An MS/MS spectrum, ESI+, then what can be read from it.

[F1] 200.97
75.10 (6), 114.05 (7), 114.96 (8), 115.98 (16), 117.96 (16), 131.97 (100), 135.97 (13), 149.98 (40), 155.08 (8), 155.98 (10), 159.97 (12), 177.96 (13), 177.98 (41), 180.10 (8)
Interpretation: Reads as inorganic or metal-containing ion. Estimated probability 0.80. Retention 8.9 min.

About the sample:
Acquired on: Q Exactive
Run type: blank
Title: SEED - Saliva Dataset
